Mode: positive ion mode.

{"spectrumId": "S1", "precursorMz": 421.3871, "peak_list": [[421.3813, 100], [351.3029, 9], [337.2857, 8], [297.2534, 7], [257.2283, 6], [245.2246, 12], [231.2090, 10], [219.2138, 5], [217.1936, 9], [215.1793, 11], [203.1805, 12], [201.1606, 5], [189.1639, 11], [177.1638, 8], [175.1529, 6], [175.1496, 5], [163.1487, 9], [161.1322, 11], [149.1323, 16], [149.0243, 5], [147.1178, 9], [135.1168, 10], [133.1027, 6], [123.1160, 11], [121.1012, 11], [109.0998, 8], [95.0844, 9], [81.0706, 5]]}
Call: Ion formula probably C31H49+. This scan alone may not settle the call. Retention time: 847 s.

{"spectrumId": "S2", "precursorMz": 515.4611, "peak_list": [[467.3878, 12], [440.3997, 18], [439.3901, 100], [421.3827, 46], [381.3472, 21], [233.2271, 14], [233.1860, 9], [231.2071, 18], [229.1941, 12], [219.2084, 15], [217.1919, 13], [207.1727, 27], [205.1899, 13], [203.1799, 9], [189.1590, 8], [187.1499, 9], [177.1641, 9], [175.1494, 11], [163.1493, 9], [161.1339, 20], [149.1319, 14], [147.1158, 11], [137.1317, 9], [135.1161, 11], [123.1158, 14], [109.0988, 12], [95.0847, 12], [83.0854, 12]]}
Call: Ion formula probably C33H59N2O2+. This ion alone may not settle the call. Retention time: 851 s.

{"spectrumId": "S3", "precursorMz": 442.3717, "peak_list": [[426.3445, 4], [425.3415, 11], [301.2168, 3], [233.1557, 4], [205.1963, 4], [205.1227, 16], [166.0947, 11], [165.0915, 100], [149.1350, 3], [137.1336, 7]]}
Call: [M+NH4]+ of C29H44O2; a weak lead is alpha-Tocotrienol, CC(C)=CCCC(C)=CCCC(C)=CCCC1(C)CCc2c(C)c(O)c(C)c(C)c2O1 or something close to it. Likely class: Prenol lipids. Retention time: 856 s.
Structure candidates for C29H44O2 [M+NH4]+, most likely first: alpha-Tocotrienol, CC(C)=CCCC(C)=CCCC(C)=CCCC1(C)CCc2c(C)c(O)c(C)c(C)c2O1: 48%; COc1cc2c(c(C)c1C)OC(C)(CCC=C(C)CCC=C(C)CCC=C(C)C)CC2: 3%; other: 49%

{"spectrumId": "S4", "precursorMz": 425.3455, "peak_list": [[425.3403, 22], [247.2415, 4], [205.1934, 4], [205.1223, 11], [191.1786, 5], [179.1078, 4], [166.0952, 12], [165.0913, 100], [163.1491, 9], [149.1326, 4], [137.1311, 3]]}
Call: Peaks explained: 205.1223 C13H17O2+, 165.0913 C10H13O2+. [M+H]+ of C29H44O2; a weak lead is alpha-Tocotrienol, CC(C)=CCCC(C)=CCCC(C)=CCCC1(C)CCc2c(C)c(O)c(C)c(C)c2O1 or something close to it. Likely class: Prenol lipids. Retention time: 857 s.
Structure candidates for C29H44O2 [M+H]+, most likely first: alpha-Tocotrienol, CC(C)=CCCC(C)=CCCC(C)=CCCC1(C)CCc2c(C)c(O)c(C)c(C)c2O1: 37%; C=C(CCC=C(C)CCC=C(C)CCC=C(C)C)CCc1c(C)c(O)c(C)c(C)c1O: 8%; COc1cc2c(c(C)c1C)OC(C)(CCC=C(C)CCC=C(C)CCC=C(C)C)CC2: 4%; other: 51%

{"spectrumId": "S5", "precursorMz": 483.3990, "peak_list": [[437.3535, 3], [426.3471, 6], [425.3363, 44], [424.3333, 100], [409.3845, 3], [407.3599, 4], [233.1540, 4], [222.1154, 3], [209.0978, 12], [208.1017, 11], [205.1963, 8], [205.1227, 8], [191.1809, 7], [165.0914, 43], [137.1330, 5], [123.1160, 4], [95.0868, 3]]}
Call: Ion formula probably C31H51N2O2+. This ion alone may not settle the call. Retention time: 859 s.

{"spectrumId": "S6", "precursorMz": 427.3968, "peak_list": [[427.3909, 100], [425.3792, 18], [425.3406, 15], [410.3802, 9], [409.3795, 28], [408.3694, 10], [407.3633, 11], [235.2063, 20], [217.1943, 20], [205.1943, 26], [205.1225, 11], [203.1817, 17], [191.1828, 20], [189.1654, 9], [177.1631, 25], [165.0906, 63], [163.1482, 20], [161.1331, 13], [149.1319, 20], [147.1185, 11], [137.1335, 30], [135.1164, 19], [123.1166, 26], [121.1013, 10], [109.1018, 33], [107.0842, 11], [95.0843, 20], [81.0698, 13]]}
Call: C30H51O+; most likely C30H50O as [M+H]+. No structure assigned. Likely class: Prenol lipids. Retention time: 866 s.

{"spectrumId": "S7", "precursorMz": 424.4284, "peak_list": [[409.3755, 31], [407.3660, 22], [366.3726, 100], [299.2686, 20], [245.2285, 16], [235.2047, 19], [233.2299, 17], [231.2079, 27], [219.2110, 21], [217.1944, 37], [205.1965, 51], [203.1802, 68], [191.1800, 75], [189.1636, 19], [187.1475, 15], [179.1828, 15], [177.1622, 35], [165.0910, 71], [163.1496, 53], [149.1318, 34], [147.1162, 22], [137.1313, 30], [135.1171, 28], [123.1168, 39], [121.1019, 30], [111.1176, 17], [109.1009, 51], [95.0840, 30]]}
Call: Formula candidates: C26H54N3O+ 0.10. Low-mass fragments fit 163.1496 C12H19+, 135.1171 C10H15+, 121.1019 C9H13+, 111.1176 C8H15+. Retention time: 870 s.

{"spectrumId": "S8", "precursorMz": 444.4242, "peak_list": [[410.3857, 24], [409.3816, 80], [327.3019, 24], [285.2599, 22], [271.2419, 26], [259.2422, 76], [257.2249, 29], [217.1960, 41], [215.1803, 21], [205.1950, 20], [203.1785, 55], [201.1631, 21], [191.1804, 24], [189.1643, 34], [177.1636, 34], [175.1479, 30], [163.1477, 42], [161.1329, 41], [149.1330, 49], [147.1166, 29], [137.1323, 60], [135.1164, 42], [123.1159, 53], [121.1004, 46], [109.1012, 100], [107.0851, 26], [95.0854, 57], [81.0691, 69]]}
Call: C30H54NO+; most likely C30H50O as [M+NH4]+. No structure assigned. This scan alone may not settle the call. Retention time: 930 s.

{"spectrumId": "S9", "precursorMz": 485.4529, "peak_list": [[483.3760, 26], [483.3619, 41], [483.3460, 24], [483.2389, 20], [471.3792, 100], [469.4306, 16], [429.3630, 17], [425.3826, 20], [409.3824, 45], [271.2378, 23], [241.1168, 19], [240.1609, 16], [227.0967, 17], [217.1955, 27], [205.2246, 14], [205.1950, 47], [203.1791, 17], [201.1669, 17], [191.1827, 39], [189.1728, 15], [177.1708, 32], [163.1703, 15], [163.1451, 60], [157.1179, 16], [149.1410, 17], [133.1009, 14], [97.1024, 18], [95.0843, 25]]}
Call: Low-mass fragments fit 149.1410 C5H17N4O+, 97.1024 C7H13+. Retention time: 933 s.

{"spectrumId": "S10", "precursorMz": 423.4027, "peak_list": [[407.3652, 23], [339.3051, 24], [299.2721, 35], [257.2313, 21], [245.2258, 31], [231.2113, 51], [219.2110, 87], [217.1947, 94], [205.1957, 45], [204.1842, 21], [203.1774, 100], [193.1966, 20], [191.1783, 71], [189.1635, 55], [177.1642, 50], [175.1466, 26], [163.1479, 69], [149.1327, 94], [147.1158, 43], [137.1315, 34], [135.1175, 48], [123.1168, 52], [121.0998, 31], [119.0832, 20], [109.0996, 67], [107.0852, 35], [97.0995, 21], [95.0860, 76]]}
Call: Fragments: 219.2110 C16H27+, 217.1947 C16H25+, 203.1774 C15H23+, 149.1327 C11H17+. Ion formula probably C31H51+. Retention time: 952 s.

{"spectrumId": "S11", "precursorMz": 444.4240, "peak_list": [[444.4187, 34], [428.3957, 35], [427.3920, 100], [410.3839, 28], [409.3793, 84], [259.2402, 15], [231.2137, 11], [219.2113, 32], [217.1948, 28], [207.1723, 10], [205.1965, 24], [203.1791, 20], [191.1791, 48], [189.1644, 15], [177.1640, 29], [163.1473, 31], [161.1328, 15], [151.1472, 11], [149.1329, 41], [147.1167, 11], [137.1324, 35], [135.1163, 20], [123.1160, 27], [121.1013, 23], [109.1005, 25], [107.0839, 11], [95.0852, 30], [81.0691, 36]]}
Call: Fragments: 427.3920 C30H51O+, 409.3793 C30H49+. C30H54NO+; most likely C30H50O as [M+NH4]+. No structure assigned. Likely class: Prenol lipids. Retention time: 954 s.

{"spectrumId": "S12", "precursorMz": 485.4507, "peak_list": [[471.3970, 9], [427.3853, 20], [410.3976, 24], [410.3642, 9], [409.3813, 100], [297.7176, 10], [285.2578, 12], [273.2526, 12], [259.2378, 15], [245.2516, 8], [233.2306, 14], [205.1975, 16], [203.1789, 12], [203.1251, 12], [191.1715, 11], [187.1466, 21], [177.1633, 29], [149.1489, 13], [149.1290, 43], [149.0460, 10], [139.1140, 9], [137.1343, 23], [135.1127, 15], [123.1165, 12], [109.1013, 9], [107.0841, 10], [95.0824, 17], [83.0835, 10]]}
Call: Ion formula probably C32H57N2O+. This ion alone may not settle the call. Much of the strong signal is not assigned to this ion. Retention time: 957 s.

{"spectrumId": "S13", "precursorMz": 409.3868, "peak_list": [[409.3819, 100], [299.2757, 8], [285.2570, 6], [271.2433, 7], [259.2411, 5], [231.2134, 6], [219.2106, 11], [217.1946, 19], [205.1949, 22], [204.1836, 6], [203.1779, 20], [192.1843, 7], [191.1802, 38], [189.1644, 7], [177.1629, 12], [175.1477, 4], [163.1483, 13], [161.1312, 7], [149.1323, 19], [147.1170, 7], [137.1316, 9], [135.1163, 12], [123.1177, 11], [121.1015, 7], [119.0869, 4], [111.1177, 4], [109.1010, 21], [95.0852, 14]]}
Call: Ion formula probably C30H49+. This scan alone may not settle the call. Retention time: 966 s.

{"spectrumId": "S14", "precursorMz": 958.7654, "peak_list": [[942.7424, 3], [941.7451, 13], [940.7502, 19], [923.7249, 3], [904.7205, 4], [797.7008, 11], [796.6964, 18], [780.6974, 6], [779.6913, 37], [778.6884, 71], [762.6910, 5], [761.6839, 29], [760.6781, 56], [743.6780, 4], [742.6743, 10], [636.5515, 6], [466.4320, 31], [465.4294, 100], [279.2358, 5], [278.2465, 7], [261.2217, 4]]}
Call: Losses from the precursor: NH3 to 941.7451, H2O to 940.7502. Retention time: 966 s.

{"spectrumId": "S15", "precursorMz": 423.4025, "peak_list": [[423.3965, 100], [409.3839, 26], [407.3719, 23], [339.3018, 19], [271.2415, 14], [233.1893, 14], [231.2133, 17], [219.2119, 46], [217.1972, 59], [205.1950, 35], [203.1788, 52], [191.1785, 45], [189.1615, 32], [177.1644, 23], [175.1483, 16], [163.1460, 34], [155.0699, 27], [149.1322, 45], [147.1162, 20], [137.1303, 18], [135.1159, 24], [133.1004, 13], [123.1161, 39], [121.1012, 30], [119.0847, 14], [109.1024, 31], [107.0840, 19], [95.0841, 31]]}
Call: Ion formula probably C31H51+. This scan alone may not settle the call. Retention time: 974 s.

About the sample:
Source: Euphorbia abdelkuri
Acquired on: Maxis II q-TOF
Study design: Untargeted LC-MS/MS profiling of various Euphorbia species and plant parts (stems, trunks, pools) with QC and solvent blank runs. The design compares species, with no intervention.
Preparation in this study: Plant extracts analysed on a Maxis II q-TOF with MS2 acquisition; solvent blanks and pooled QC injections interspersed.
Data set: Various plant parts
